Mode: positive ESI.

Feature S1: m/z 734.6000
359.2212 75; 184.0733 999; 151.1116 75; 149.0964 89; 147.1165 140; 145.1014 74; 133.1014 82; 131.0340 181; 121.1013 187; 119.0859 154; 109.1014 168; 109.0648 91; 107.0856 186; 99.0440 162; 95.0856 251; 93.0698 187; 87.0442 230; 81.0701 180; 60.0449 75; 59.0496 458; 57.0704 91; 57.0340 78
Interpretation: Fragments with one fitting formula: 147.1165 C11H15+, 145.1014 C11H13+, 119.0859 C9H11+, 109.1014 C8H13+, 107.0856 C8H11+, 95.0856 C7H11+, 93.0698 C7H9+, 87.0442 C4H7O2+, 81.0701 C6H9+, 60.0449 C2H6NO+, 59.0496 C3H7O+, 57.0704 C4H9+, 57.0340 C3H5O+. tR 6.4 min.

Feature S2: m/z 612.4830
577.4451 207 (C35H61O6+ loss of H2O + NH3); 293.1744 999 (C17H25O4+); 275.1641 371 (C17H23O3+); 229.1075 441 (C11H17O5+); 195.1017 558 (C11H15O3+); 183.1015 445 (C10H15O3+); 167.1066 517 (C10H15O2+); 165.0910 230 (C10H13O2+); 149.0957 476 (C10H13O+); 137.0963 266 (C9H13O+); 121.1012 197; 109.0649 219 (C7H9O+); 107.0855 234 (C8H11+); 103.0755 237 (C5H11O2+); 99.0443 215 (C5H7O2+); 95.0855 325 (C7H11+); 93.0699 181 (C7H9+); 83.0493 226 (C5H7O+); 81.0700 276 (C6H9+); 59.0495 361 (C3H7O+); 57.0704 191 (C4H9+); 57.0340 268 (C3H5O+)
Interpretation: Best ion formula, uncertain: C35H66NO7+. tR 6.4 min.

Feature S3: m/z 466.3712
424.4535 92; 421.3536 256 (C23H49O6+ loss of CH3NO); 267.1418 72; 239.1489 832 (C10H23O6+); 195.1232 71 (C8H19O5+); 177.1125 179; 133.0860 777; 121.1020 59; 113.1324 59 (C8H17+); 109.1012 52 (C8H13+); 97.1008 49 (C7H13+); 95.0858 108 (C7H11+); 93.0701 63 (C7H9+); 89.0598 999; 87.0441 105 (C4H7O2+); 85.1014 398 (C6H13+); 83.0857 76 (C6H11+); 81.0701 77 (C6H9+); 73.0287 801 (C3H5O2+); 71.0858 567 (C5H11+); 69.0703 69 (C5H9+); 57.0704 563 (C4H9+)
Interpretation: Likely formula C24H48O7 ([M+NH4]+, ion C24H52NO7+). A better scan would help confirm this. tR 6.4 min.
Chance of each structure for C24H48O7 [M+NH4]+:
  CCCCCCCCCCCCCC(=O)OCCOCCOCCOCCOCCO (0.05)
  CCCCCCCCCCCCCOCCOCCOCCOCCOCCOC=O (in silico) (0.05)
  CCCCCCCCCCCCOCCOCCOCCOCCOCCOC(C)=O (0.03)
  other (0.87)

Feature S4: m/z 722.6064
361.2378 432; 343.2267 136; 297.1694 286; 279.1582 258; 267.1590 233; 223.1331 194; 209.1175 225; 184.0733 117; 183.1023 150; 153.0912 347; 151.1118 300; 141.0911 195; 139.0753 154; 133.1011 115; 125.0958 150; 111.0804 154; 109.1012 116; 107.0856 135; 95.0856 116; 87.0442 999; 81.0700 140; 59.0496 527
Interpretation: Ranked ion formulas (unconfirmed): C47H80NO4+ 0.45. Fragments with one fitting formula: 109.1012 C8H13+, 107.0856 C8H11+, 95.0856 C7H11+, 87.0442 C4H7O2+, 81.0700 C6H9+, 59.0496 C3H7O+. tR 6.4 min.

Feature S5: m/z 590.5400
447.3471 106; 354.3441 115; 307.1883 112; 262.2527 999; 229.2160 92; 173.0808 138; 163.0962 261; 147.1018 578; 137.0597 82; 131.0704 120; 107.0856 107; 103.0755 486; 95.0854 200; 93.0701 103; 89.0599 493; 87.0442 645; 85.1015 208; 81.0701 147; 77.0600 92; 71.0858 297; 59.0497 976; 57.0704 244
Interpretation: Fragments with one fitting formula: 107.0856 C8H11+, 95.0854 C7H11+, 93.0701 C7H9+, 89.0599 C4H9O2+, 87.0442 C4H7O2+, 85.1015 C6H13+, 81.0701 C6H9+, 77.0600 C3H9O2+, 71.0858 C5H11+, 59.0497 C3H7O+, 57.0704 C4H9+. Commonly read as 89.0599 (polyethylene glycol unit), though other structures fit. tR 6.4 min.

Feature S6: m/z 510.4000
465.3786 218 (C25H53O7+ loss of CH3NO); 447.3474 76; 283.1739 480 (C12H27O7+); 177.1122 252 (C8H17O4+); 157.1225 180 (C9H17O2+); 133.0858 718; 115.0750 89 (C6H11O2+); 109.1010 64 (C8H13+); 105.0697 49 (C8H9+); 99.0805 69 (C6H11O+); 95.0852 65 (C7H11+); 89.0598 999 (C4H9O2+); 87.0441 98 (C4H7O2+); 85.1013 263 (C6H13+); 83.0857 45 (C6H11+); 81.0699 93 (C6H9+); 73.0288 704 (C3H5O2+); 71.0858 358 (C5H11+); 69.0701 51 (C5H9+); 59.0497 47 (C3H7O+); 57.0704 476 (C4H9+); 57.0341 377 (C3H5O+)
Interpretation: Likely formula C26H52O8 ([M+NH4]+, ion C26H56NO8+). A better scan would help confirm this. tR 6.5 min.
Chance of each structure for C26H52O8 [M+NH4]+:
  CCCCCCCCCCCCCC(=O)OCCOCCOCCOCCOCCOCCO (0.28)
  other (0.72)

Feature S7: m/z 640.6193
623.6172 107; 622.6157 556 (C40H80NO3+ loss of H2O); 412.3658 130; 411.3628 293; 340.3594 184 (C22H46NO+); 300.2891 337 (C18H38NO2+); 282.2788 612 (C18H36NO+); 265.2521 110 (C18H33O+); 264.2679 507 (C18H34N+); 153.0912 167 (C9H13O2+); 111.0805 118 (C7H11O+); 109.1012 179 (C8H13+); 107.0855 107 (C8H11+); 97.1012 123 (C7H13+); 95.0854 245 (C7H11+); 93.0700 154 (C7H9+); 83.0858 128 (C6H11+); 81.0701 337 (C6H9+); 71.0859 120 (C5H11+); 69.0704 137 (C5H9+); 60.0449 999 (C2H6NO+); 57.0704 165 (C4H9+)
Interpretation: Best ion formula, uncertain: C40H82NO4+. This ion alone may not settle the call. tR 6.5 min.

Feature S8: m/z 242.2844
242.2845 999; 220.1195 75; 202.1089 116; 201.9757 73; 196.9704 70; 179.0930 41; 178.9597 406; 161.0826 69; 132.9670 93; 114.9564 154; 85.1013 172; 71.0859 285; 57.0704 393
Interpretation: Composition C16H36N+; not identified further. Possibly formed in the source. tR 6.5 min.

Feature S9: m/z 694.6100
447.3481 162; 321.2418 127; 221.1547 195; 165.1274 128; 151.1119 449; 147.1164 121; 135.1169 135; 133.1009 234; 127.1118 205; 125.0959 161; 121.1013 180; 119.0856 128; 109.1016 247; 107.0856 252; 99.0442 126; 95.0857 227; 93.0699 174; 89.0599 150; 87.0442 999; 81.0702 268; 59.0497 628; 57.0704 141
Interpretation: Ranked ion formulas (unconfirmed): C46H80NO3+ 0.33. Fragments with one fitting formula: 147.1164 C11H15+, 135.1169 C10H15+, 119.0856 C9H11+, 109.1016 C8H13+, 107.0856 C8H11+, 95.0857 C7H11+, 93.0699 C7H9+, 89.0599 C4H9O2+, 87.0442 C4H7O2+, 81.0702 C6H9+, 59.0497 C3H7O+, 57.0704 C4H9+. tR 6.5 min.

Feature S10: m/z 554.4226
447.3479 105; 355.0694 170; 327.2007 243 (C14H31O8+); 264.2679 178 (C18H34N+); 223.0635 197; 177.1121 171 (C8H17O4+); 157.1229 65 (C9H17O2+); 135.1166 77 (C10H15+); 133.0861 636; 117.0913 74 (C6H13O2+); 97.1014 83 (C7H13+); 95.0857 180 (C7H11+); 91.0575 96; 89.0598 833 (C4H9O2+); 85.1014 295 (C6H13+); 81.0699 237 (C6H9+); 73.0288 999 (C3H5O2+); 71.0859 359 (C5H11+); 69.0703 71 (C5H9+); 59.0497 174 (C3H7O+); 57.0704 440 (C4H9+); 57.0341 252 (C3H5O+)
Interpretation: Best ion formula, uncertain: C28H60NO9+. A better scan would help confirm this. tR 6.5 min.
Chance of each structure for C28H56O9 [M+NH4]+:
  CCCCCCCCCCCCCC(=O)OCCOCCOCCOCCOCCOCCOCCO (0.14)
  other (0.86)

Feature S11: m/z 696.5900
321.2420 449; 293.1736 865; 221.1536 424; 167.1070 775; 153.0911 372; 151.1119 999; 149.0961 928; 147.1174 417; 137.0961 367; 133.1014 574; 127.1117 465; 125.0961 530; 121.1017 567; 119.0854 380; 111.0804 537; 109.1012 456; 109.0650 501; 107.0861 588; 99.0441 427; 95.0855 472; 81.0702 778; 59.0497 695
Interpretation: Ranked ion formulas (unconfirmed): C45H78NO4+ 0.34. Fragments with one fitting formula: 147.1174 C11H15+, 119.0854 C9H11+, 109.1012 C8H13+, 107.0861 C8H11+, 95.0855 C7H11+, 81.0702 C6H9+, 59.0497 C3H7O+. tR 6.5 min.

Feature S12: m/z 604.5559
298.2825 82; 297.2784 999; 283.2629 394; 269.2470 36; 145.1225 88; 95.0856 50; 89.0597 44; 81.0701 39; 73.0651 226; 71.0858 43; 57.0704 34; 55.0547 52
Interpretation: Fragments with one fitting formula: 95.0856 C7H11+, 55.0547 C4H7+. tR 6.5 min.

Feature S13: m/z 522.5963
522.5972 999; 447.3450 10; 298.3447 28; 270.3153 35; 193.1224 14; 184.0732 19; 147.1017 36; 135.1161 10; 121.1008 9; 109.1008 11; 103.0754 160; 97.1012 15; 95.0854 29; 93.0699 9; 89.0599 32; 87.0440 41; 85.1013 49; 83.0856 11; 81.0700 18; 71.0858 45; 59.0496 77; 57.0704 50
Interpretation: Likely formula C36H75N ([M+H]+, ion C36H76N+). tR 6.5 min.

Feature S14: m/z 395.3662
395.3690 999 (precursor); 199.1487 136 (C15H19+ loss of C14H28); 173.1328 160 (C13H17+); 159.1168 645 (C12H15+); 147.1170 340 (C11H15+); 145.1013 707 (C11H13+); 133.1012 486; 131.0857 182 (C10H11+); 111.1170 142 (C8H15+); 109.1012 179 (C8H13+); 107.0855 269 (C8H11+); 105.0701 198 (C8H9+); 97.1013 238 (C7H13+); 95.0856 355 (C7H11+); 93.0701 137 (C7H9+); 85.1014 192 (C6H13+); 83.0858 192 (C6H11+); 81.0700 522 (C6H9+); 71.0859 235 (C5H11+); 69.0704 270 (C5H9+); 57.0704 258 (C4H9+); 57.0340 162
Interpretation: Likely formula C29H50O2 ([M+H-2H2O]+, ion C29H47+). Class: Steroids and steroid derivatives. tR 6.6 min.

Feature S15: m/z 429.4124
429.4160 181; 207.2114 77 (C15H27+); 203.1797 149 (C15H23+); 191.1796 489 (C14H23+); 163.1485 92 (C12H19+); 161.1326 72 (C12H17+); 151.1485 127 (C11H19+); 149.1329 95 (C11H17+); 137.1325 187 (C10H17+); 135.1168 214 (C10H15+); 123.1169 373 (C9H15+); 121.1013 238; 111.1169 209 (C8H15+); 109.1012 634 (C8H13+); 107.0857 114 (C8H11+); 97.1012 224 (C7H13+); 95.0856 999 (C7H11+); 93.0699 72 (C7H9+); 83.0856 150 (C6H11+); 81.0701 293 (C6H9+); 69.0703 158 (C5H9+); 57.0704 94 (C4H9+)
Interpretation: Likely formula C30H52O ([M+H]+, ion C30H53O+). A better scan would help confirm this. tR 6.6 min.

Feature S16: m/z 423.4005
423.4030 383 (precursor); 203.1799 334 (C15H23+); 195.1228 323; 175.1485 279 (C13H19+); 163.1483 484 (C12H19+); 149.1326 663 (C11H17+); 147.1169 275 (C11H15+); 135.1169 588 (C10H15+); 123.1168 611 (C9H15+); 121.1012 555; 109.1012 991 (C8H13+); 107.0856 489 (C8H11+); 97.1011 303 (C7H13+); 95.0856 999 (C7H11+); 93.0700 273 (C7H9+); 89.0598 413; 83.0857 293 (C6H11+); 81.0701 634 (C6H9+); 73.0287 309; 71.0858 284 (C5H11+); 69.0703 315 (C5H9+); 57.0704 322 (C4H9+)
Interpretation: Best ion formula, uncertain: C31H51+. A better scan would help confirm this. tR 6.6 min.

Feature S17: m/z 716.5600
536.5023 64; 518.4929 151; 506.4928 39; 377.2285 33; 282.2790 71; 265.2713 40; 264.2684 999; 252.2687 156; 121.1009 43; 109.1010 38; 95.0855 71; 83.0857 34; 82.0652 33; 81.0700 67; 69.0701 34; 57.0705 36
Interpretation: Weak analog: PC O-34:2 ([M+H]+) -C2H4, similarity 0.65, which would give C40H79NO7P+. Ranked ion formulas (unconfirmed): C40H79NO7P+ 0.75. Top candidate: [M+H]+ of C40H78NO7P. If C40H79NO7P+: assigned ions: 536.5023 C34H66NO3+, 518.4929 C34H64NO2+, 282.2790 C18H36NO+, 264.2684 C18H34N+, 252.2687 C17H34N+, 95.0855 C7H11+, 81.0700 C6H9+. tR 6.6 min.

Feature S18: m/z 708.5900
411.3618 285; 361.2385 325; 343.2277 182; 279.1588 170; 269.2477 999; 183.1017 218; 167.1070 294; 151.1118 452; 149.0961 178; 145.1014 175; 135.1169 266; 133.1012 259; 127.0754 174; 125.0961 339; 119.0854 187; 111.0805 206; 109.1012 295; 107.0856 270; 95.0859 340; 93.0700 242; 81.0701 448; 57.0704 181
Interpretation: Ranked ion formulas (unconfirmed): C46H78NO4+ 0.26. Fragments with one fitting formula: 145.1014 C11H13+, 135.1169 C10H15+, 119.0854 C9H11+, 109.1012 C8H13+, 107.0856 C8H11+, 95.0859 C7H11+, 93.0700 C7H9+, 81.0701 C6H9+, 57.0704 C4H9+. tR 6.6 min.

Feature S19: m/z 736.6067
361.2376 999; 343.2280 290 (C22H31O3+); 209.1180 458 (C12H17O3+); 183.1019 513 (C10H15O3+); 167.1069 255 (C10H15O2+); 165.0908 277 (C10H13O2+); 159.1171 247 (C12H15+); 151.1122 446 (C10H15O+); 145.1015 302 (C11H13+); 139.0752 354 (C8H11O2+); 135.1170 394 (C10H15+); 133.1011 330; 125.0961 252; 125.0597 295 (C7H9O2+); 119.0854 333 (C9H11+); 111.0804 284 (C7H11O+); 109.1012 274 (C8H13+); 109.0648 358 (C7H9O+); 107.0854 424 (C8H11+); 95.0857 385 (C7H11+); 93.0700 293 (C7H9+); 81.0702 421 (C6H9+)
Interpretation: Best ion formula, uncertain: C42H83NNaO7+. This ion alone may not settle the call. tR 6.6 min.

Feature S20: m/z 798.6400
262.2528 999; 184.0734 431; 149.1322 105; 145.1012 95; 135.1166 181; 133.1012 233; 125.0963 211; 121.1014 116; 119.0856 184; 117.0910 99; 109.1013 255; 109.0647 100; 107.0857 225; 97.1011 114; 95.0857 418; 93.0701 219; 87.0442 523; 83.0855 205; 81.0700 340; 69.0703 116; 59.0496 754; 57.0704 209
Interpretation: Fragments with one fitting formula: 149.1322 C11H17+, 145.1012 C11H13+, 135.1166 C10H15+, 119.0856 C9H11+, 109.1013 C8H13+, 107.0857 C8H11+, 97.1011 C7H13+, 95.0857 C7H11+, 93.0701 C7H9+, 87.0442 C4H7O2+, 83.0855 C6H11+, 81.0700 C6H9+, 69.0703 C5H9+, 59.0496 C3H7O+, 57.0704 C4H9+. tR 6.6 min.

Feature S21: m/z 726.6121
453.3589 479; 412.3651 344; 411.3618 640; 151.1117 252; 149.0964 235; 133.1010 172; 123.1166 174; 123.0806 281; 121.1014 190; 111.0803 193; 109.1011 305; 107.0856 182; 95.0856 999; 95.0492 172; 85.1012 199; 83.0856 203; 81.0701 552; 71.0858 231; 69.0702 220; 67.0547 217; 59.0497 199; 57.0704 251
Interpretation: Fragments with one fitting formula: 123.1166 C9H15+, 109.1011 C8H13+, 107.0856 C8H11+, 95.0856 C7H11+, 85.1012 C6H13+, 83.0856 C6H11+, 81.0701 C6H9+, 71.0858 C5H11+, 69.0702 C5H9+, 67.0547 C5H7+, 59.0497 C3H7O+, 57.0704 C4H9+. tR 6.6 min.

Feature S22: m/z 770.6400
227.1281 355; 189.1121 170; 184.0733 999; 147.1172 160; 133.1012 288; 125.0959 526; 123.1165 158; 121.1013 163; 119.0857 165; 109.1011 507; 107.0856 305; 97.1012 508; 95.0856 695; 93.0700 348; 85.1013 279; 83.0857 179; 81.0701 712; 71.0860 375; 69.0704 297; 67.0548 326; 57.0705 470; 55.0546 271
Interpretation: Fragments with one fitting formula: 147.1172 C11H15+, 123.1165 C9H15+, 119.0857 C9H11+, 109.1011 C8H13+, 107.0856 C8H11+, 97.1012 C7H13+, 95.0856 C7H11+, 93.0700 C7H9+, 85.1013 C6H13+, 83.0857 C6H11+, 81.0701 C6H9+, 71.0860 C5H11+, 69.0704 C5H9+, 67.0548 C5H7+, 57.0705 C4H9+, 55.0546 C4H7+. tR 6.6 min.

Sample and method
Species: Homo sapiens
Acquired on: Q Exactive
This injection: clinical group: healthy; material: vagina; extract: ethanol-water (9:1); method: C18 positive ESI, Q Exactive
Dataset: Amerindians UrbanizationGradient
Accession: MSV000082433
